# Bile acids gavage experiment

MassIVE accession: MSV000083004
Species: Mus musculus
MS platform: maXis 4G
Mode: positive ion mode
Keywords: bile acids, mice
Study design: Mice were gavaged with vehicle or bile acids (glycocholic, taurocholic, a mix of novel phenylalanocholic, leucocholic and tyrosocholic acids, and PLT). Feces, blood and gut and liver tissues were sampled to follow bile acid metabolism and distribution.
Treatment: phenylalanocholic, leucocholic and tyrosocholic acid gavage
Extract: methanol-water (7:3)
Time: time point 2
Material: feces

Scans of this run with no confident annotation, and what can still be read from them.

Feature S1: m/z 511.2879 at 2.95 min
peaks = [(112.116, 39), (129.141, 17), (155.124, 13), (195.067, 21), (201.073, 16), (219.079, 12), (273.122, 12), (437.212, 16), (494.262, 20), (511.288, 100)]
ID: No formula scored well. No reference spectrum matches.

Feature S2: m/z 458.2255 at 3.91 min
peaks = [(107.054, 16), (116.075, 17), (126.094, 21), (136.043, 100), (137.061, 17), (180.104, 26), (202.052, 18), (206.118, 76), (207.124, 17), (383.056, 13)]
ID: No formula scored well. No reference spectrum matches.

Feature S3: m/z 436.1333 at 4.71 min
peaks = [(110.079, 12), (133.105, 13), (145.031, 13), (169.103, 12), (177.058, 11, "C13H7N+•"), (220.098, 60, "C12H14NO3+"), (221.094, 13, "C14H14NaO+"), (228.047, 100, "C7H11NNaO6+"), (229.055, 82), (230.062, 14)]
ID: Ion C22H23NNaO7+, likely [M+Na]+ of C22H23NO7; structure open. Another ion of the same compound would help confirm this.

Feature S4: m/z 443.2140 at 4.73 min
peaks = [(137.064, 34), (145.029, 21, "C9H5O2+"), (177.056, 100, "C13H7N+•"), (178.057, 20), (250.143, 13, "C14H20NO3+"), (261.145, 13, "C11H21N2O5+"), (267.171, 42, "C14H23N2O3+"), (371.256, 63), (372.263, 19), (389.270, 14)]
ID: Tentative composition C24H31N2O6+.

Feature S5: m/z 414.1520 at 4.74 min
peaks = [(117.036, 23), (130.064, 8, "C9H8N+"), (145.032, 40), (146.037, 18), (149.065, 13), (177.056, 100, "C10H9O3+"), (178.058, 14), (181.050, 7, "C9H9O4+"), (210.092, 9, "C14H12NO+"), (220.100, 14)]
ID: Tentative composition C22H24NO7+.

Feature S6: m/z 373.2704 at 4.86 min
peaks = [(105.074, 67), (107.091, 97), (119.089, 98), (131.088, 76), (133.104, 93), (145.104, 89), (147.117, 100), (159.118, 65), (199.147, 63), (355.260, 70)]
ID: The ion is C24H37O3+. Some main peaks are unassigned, so the spectrum may be mixed.

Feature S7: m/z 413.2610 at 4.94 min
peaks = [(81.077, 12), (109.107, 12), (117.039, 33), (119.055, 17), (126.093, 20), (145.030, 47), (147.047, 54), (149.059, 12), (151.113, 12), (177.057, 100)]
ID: Tentative composition C24H38NaO4+. Another ion of the same compound would help confirm this. Some main peaks are unassigned, so the spectrum may be mixed.

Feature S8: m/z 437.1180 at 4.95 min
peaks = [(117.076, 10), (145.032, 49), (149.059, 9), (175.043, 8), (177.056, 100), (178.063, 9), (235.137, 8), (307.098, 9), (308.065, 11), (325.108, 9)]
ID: No formula scored well. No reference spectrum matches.
